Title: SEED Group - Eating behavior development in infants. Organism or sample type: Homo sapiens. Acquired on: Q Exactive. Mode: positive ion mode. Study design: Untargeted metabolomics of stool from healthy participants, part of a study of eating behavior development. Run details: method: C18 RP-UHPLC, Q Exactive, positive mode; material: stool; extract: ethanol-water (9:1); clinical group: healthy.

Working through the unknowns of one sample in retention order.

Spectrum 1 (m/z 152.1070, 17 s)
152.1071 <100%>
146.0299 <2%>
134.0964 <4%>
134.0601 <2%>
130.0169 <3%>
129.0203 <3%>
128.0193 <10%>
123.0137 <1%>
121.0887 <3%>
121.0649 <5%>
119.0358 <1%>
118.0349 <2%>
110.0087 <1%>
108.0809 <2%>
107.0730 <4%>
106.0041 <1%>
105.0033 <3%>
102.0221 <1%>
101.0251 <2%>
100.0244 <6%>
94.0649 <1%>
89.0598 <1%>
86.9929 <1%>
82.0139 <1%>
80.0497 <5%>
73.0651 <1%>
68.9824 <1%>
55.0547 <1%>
Ion C9H14NO+, likely [M+H]+ of C9H13NO; structure open.

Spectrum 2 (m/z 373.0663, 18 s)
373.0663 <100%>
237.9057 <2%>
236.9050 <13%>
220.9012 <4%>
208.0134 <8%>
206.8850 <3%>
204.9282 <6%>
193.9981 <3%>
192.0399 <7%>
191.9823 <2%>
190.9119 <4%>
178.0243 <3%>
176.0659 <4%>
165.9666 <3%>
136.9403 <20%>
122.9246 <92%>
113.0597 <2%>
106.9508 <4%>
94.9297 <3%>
Reads as inorganic or metal-containing ion.

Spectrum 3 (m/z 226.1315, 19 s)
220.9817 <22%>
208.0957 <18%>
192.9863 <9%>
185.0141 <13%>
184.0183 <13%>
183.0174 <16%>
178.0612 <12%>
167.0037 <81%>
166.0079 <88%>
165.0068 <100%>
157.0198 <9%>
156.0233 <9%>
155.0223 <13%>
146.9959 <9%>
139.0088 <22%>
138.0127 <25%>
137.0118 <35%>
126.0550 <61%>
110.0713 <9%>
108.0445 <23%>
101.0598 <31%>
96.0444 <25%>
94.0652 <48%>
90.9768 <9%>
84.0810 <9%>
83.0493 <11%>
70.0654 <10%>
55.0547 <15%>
Best ion formula, uncertain: C9H21KN3O+. Another ion of the same compound would help confirm this.

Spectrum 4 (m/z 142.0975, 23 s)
142.0974 <100%> C6H12N3O+ (precursor)
137.0296 <9%>
128.0193 <6%>
127.0503 <3%>
124.0244 <3%>
120.0198 <5%>
119.0190 <50%>
118.0348 <3%>
114.1026 <31%> C5H12N3+ loss of CO
113.9637 <4%>
105.0032 <3%>
101.0083 <10%>
100.0757 <5%> C5H10NO+ loss of CH2N2
100.0243 <9%>
98.0600 <3%>
97.0649 <2%>
86.9928 <2%>
86.0965 <2%>
86.0601 <2%>
85.0397 <3%>
82.0139 <2%>
73.0844 <3%>
72.0811 <92%> C4H10N+ loss of C2H2N2O
70.0403 <4%>
69.0702 <2%>
58.0656 <28%> C3H8N+ loss of C3H4N2O
58.0292 <9%> C2H4NO+ loss of C4H8N2
57.0452 <88%> C2H5N2+ loss of C4H7NO
Ion C6H12N3O+, likely [M+H]+ of C6H11N3O; structure open.
Possible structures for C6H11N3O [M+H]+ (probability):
- 2-imino-1,5,5-trimethylimidazolidin-4-one, CN1C(=N)NC(=O)C1(C)C, p=0.13
- none of these, p=0.87

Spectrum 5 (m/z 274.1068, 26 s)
274.1072 <100%> C15H16NO4+ (precursor)
259.0836 <1%>
256.1177 <3%>
255.1346 <1%>
217.1067 <2%>
216.0978 <2%>
215.0944 <33%> C13H13NO2+•
185.1286 <3%>
175.1199 <2%>
171.1494 <3%>
158.1179 <1%>
157.1337 <12%>
146.0927 <2%>
144.1020 <1%>
130.0865 <2%>
129.1022 <1%>
128.0707 <3%> C6H10NO2+ loss of C9H6O2
116.0707 <3%> C5H10NO2+ loss of C10H6O2
112.0758 <1%>
101.0598 <2%> C5H9O2+ loss of C10H7NO2
100.0757 <2%> C5H10NO+ loss of C10H6O3
86.0965 <15%>
86.0602 <1%> C4H8NO+ loss of C11H8O3
84.0809 <3%> C5H10N+ loss of C10H6O4
81.0337 <2%> C5H5O+ loss of C10H11NO3
80.0497 <2%> C5H6N+ loss of C10H10O4
72.0811 <8%> C4H10N+
70.0654 <4%> C4H8N+
Best ion formula, uncertain: C15H16NO4+.

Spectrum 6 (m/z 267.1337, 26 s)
267.1350 <51%> C13H19N2O4+ (precursor)
250.1053 <4%>
249.1238 <8%> C13H17N2O3+ loss of H2O
200.0763 <3%>
177.1022 <4%>
167.0812 <11%> C8H11N2O2+ loss of C5H8O2
152.0821 <5%>
152.0568 <8%>
150.0551 <25%> C8H8NO2+ loss of C5H11NO2
146.0435 <4%>
144.0479 <3%>
136.0619 <21%>
135.0553 <8%> C7H7N2O+ loss of C6H12O3
132.1019 <4%>
123.0750 <12%>
122.0713 <34%>
121.0839 <4%>
120.0808 <100%> C8H10N+ loss of C5H9NO4
116.0706 <3%>
101.0598 <7%> C5H9O2+ loss of C8H10N2O2
96.0444 <8%> C5H6NO+ loss of C8H13NO3
86.0965 <7%> C5H12N+ loss of C8H7NO4
84.0809 <4%>
83.0492 <3%>
81.0337 <8%> C5H5O+ loss of C8H14N2O3
72.0811 <5%> C4H10N+ loss of C9H9NO4
70.0654 <5%> C4H8N+ loss of C9H11NO4
55.0547 <4%> C4H7+
Best ion formula, uncertain: C13H19N2O4+. Class: Carboxylic acids and derivatives.

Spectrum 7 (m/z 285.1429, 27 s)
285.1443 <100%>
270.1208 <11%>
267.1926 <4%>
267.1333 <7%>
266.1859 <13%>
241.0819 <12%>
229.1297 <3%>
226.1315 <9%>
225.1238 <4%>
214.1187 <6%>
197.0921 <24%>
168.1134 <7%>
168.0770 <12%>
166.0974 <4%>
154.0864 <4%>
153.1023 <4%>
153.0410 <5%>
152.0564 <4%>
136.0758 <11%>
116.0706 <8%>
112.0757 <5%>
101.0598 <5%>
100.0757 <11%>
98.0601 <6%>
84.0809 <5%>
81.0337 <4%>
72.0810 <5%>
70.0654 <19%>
Neutral losses: H2O to 267.1333. By mass alone: 154.0864 C8H12NO2+, 153.1023 C8H13N2O+, 136.0758 C8H10NO+, 116.0706 C5H10NO2+, 101.0598 C5H9O2+, 98.0601 C5H8NO+, 84.0809 C5H10N+, 81.0337 C5H5O+, 72.0810 C4H10N+, 70.0654 C4H8N+. Often a marker: 136.0758 (tyrosine immonium), 84.0809 (lysine or pipecolate immonium), 70.0654 (proline immonium); isomers are possible.

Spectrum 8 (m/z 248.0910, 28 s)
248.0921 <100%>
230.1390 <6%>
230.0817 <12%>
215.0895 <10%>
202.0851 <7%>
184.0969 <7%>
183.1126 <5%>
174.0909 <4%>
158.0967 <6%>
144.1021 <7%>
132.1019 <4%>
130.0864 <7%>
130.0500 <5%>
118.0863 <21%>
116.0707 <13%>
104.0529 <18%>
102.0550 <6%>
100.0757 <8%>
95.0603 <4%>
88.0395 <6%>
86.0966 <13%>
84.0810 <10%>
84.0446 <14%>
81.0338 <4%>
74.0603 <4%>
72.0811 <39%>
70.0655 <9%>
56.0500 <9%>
Ion formula C13H14NO4+; adduct and structure open.

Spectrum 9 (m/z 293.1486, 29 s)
293.1505 <100%> C15H21N2O4+ (precursor)
275.1043 <6%>
247.1070 <4%> C13H15N2O3+ loss of C2H6O
247.0488 <6%>
234.0769 <11%> C12H12NO4+ loss of C3H9N
216.0662 <4%> C12H10NO3+ loss of C3H11NO
177.0431 <4%>
157.0611 <5%> C6H9N2O3+ loss of C9H12O
150.0916 <7%> C9H12NO+ loss of C6H9NO3
148.0394 <15%> C8H6NO2+ loss of C7H15NO2
147.0764 <5%> C5H11N2O3+ loss of C10H10O
146.1177 <7%> C7H16NO2+ loss of C8H5NO2
146.0600 <12%> C9H8NO+ loss of C6H13NO3
137.0599 <4%> C8H9O2+ loss of C7H12N2O2
136.0758 <4%> C8H10NO+ loss of C7H11NO3
130.0864 <6%> C6H12NO2+ loss of C9H9NO2
120.0808 <13%> C8H10N+ loss of C7H11NO4
116.0706 <7%> C5H10NO2+ loss of C10H11NO2
114.0550 <9%> C5H8NO2+ loss of C10H13NO2
100.1121 <15%> C6H14N+ loss of C9H7NO4
100.0758 <4%> C5H10NO+ loss of C10H11NO3
96.0445 <8%> C5H6NO+ loss of C10H15NO3
87.0442 <75%> C4H7O2+
86.0966 <6%> C5H12N+
84.0809 <6%> C5H10N+
83.0493 <5%> C5H7O+
81.0337 <12%> C5H5O+
70.0654 <12%> C4H8N+
Best ion formula, uncertain: C15H21N2O4+.

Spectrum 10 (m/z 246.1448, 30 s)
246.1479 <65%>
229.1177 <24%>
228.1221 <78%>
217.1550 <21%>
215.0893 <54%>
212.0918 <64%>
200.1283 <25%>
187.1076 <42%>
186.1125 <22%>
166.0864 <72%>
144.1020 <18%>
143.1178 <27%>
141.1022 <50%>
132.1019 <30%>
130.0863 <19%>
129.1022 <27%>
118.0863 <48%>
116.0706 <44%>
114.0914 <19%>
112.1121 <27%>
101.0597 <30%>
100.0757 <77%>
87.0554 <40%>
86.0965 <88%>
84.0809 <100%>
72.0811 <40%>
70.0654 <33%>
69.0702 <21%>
Neutral losses: NH3 to 229.1177. By mass alone: 144.1020 C7H14NO2+, 132.1019 C6H14NO2+, 130.0863 C6H12NO2+, 118.0863 C5H12NO2+, 116.0706 C5H10NO2+, 114.0914 C6H12NO+, 112.1121 C7H14N+, 101.0597 C5H9O2+, 87.0554 C3H7N2O+, 86.0965 C5H12N+, 84.0809 C5H10N+, 72.0811 C4H10N+, 70.0654 C4H8N+, 69.0702 C5H9+. Often a marker: 86.0965 (leucine or isoleucine immonium), 84.0809 (lysine or pipecolate immonium), 70.0654 (proline immonium); isomers are possible.

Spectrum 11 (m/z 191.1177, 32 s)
191.1188 <8%> C11H15N2O+ (precursor)
189.0434 <2%>
177.0436 <3%>
162.0550 <4%>
161.0792 <6%>
160.0758 <100%> C10H10NO+ loss of CH5N
151.0277 <3%>
148.0757 <18%> C9H10NO+ loss of C2H5N
146.0601 <3%>
144.1216 <3%>
133.1054 <3%>
133.0173 <4%>
132.0808 <2%>
126.0438 <3%>
100.0757 <8%> C5H10NO+ loss of C6H5N
89.0598 <2%>
87.0998 <5%>
87.0441 <9%>
86.0965 <5%> C5H12N+ loss of C6H3NO
59.0496 <10%> C3H7O+ loss of C8H8N2
56.9652 <5%>
[M+H]+ of C11H14N2O, probably N-Methylserotonin, CNCCc1c[nH]c2ccc(O)cc12.
Possible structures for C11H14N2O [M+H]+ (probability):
- N-Methylserotonin, CNCCc1c[nH]c2ccc(O)cc12, p=0.73
- none of these, p=0.27

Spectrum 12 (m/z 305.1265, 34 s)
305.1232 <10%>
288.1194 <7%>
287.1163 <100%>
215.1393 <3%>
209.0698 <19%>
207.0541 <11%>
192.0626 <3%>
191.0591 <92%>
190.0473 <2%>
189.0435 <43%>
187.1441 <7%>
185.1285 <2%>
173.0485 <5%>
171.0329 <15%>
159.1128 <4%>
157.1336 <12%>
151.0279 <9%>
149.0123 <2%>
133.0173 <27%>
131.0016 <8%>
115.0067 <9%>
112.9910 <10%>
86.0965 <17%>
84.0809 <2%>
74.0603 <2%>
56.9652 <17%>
Neutral losses: H2O to 287.1163. By mass alone: 157.1336 C8H17N2O+, 86.0965 C5H12N+. Often a marker: 86.0965 (leucine or isoleucine immonium); isomers are possible. Tentative formulas, best first: C11H21N4O4S+ (score 0.14, explains 89%).

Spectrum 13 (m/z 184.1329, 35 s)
184.1329 <100%> C10H18NO2+ (precursor)
167.0699 <5%>
166.0860 <12%>
166.0496 <7%>
165.0654 <6%>
139.0865 <14%>
139.0753 <5%> C8H11O2+ loss of C2H7N
138.0913 <32%> C8H12NO+ loss of C2H6O
138.0550 <4%>
137.0705 <8%>
126.0912 <16%> C7H12NO+ loss of C3H6O
126.0437 <68%>
124.0756 <5%> C7H10NO+ loss of C3H8O
117.0383 <17%>
113.0358 <5%>
105.0384 <11%>
104.1069 <5%> C5H14NO+ loss of C5H4O
104.0306 <5%>
102.0913 <42%> C5H12NO+ loss of C5H6O
101.0597 <7%> C5H9O2+ loss of C5H9N
95.0491 <10%> C6H7O+ loss of C4H11NO
89.0419 <9%>
86.0965 <13%> C5H12N+ loss of C5H6O2
84.0444 <11%> C4H6NO+ loss of C6H12O
81.0336 <25%> C5H5O+ loss of C5H13NO
72.0810 <13%> C4H10N+ loss of C6H8O2
56.9652 <6%>
55.0547 <5%> C4H7+ loss of C6H11NO2
Ion C10H18NO2+, likely [M+H]+ of C10H17NO2; structure open.
Possible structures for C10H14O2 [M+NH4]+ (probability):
- Rotundifolone, CC(C)=C1CCC2(C)OC2C1=O, p=0.10
- none of these, p=0.90

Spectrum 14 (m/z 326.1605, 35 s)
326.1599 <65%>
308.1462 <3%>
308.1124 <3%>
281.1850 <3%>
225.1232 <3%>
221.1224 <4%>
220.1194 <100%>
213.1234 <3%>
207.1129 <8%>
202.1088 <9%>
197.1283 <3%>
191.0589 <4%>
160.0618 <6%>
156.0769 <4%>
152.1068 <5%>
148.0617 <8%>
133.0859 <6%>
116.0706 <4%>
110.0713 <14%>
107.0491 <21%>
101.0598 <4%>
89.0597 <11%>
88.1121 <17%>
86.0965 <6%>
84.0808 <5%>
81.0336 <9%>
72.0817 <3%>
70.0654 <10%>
Best ion formula, uncertain: C16H24NO6+. The call may need more than this one scan.

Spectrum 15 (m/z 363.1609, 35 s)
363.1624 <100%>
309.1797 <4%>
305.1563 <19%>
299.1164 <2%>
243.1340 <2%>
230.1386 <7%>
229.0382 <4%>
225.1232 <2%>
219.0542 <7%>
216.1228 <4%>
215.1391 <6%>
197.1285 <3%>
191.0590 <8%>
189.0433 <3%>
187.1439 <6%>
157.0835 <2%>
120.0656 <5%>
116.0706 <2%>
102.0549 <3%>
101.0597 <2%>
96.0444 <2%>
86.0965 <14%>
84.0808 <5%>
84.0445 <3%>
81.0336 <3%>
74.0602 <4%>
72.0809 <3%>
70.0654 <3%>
By mass alone: 120.0656 C4H10NO3+, 116.0706 C5H10NO2+, 102.0549 C4H8NO2+, 86.0965 C5H12N+, 84.0808 C5H10N+, 84.0445 C4H6NO+, 81.0336 C5H5O+, 74.0602 C3H8NO+, 72.0809 C4H10N+, 70.0654 C4H8N+. Often a marker: 86.0965 (leucine or isoleucine immonium), 84.0808 (lysine or pipecolate immonium); isomers are possible.

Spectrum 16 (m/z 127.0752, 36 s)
127.0752 <18%> C7H11O2+ (precursor)
114.0437 <3%>
109.0647 <12%> C7H9O+ loss of H2O
109.0283 <6%>
105.0384 <27%>
102.9702 <3%>
99.0803 <4%>
97.9913 <3%>
96.0331 <9%>
88.0232 <3%>
85.0647 <2%>
84.9597 <16%>
84.0444 <3%>
82.0732 <4%>
82.0653 <3%>
81.0700 <100%> C6H9+ loss of CH2O2
81.0337 <2%>
79.0544 <4%> C6H7+ loss of CH4O2
79.0180 <9%> C5H3O+ loss of C2H8O
69.0701 <5%> C5H9+ loss of C2H2O2
59.0495 <4%>
56.9652 <20%>
Ion C7H11O2+, likely [M+H]+ of C7H10O2; structure open. This scan alone may not settle the call.

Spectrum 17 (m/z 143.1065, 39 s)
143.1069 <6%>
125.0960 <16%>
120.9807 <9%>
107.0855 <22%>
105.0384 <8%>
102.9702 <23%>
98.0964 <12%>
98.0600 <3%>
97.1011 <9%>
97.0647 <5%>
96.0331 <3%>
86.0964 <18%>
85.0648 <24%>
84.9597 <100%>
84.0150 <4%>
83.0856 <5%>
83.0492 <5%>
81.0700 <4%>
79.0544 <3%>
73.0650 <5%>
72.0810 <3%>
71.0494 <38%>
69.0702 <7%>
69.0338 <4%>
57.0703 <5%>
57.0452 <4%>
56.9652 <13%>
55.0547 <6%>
Neutral losses: H2O to 125.0960, 2 H2O to 107.0855. By mass alone: 98.0964 C6H12N+, 97.1011 C7H13+, 86.0964 C5H12N+, 85.0648 C5H9O+, 83.0856 C6H11+, 83.0492 C5H7O+, 73.0650 C4H9O+, 71.0494 C4H7O+, 69.0702 C5H9+, 57.0703 C4H9+, 55.0547 C4H7+. Often a marker: 86.0964 (leucine or isoleucine immonium); isomers are possible.

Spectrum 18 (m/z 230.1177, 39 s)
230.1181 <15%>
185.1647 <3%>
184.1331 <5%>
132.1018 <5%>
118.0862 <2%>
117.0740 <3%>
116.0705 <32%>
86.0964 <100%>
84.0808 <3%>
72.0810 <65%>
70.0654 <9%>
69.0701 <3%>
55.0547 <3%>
Ion formula C14H16NO2+; adduct and structure open.

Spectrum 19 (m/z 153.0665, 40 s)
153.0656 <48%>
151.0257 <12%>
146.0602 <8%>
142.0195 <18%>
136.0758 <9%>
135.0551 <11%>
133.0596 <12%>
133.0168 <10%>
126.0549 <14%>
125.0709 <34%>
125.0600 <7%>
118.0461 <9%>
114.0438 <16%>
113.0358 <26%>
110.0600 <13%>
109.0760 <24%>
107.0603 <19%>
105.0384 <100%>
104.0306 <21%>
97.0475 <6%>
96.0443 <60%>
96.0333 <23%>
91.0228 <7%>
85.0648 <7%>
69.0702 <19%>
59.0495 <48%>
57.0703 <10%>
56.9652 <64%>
Neutral losses: HCN to 126.0549, CO to 125.0709, CO2 to 109.0760, CH2O2 to 107.0603. By mass alone: 125.0600 C7H9O2+, 109.0760 C6H9N2+, 107.0603 C6H7N2+, 85.0648 C5H9O+, 69.0702 C5H9+, 59.0495 C3H7O+, 57.0703 C4H9+.
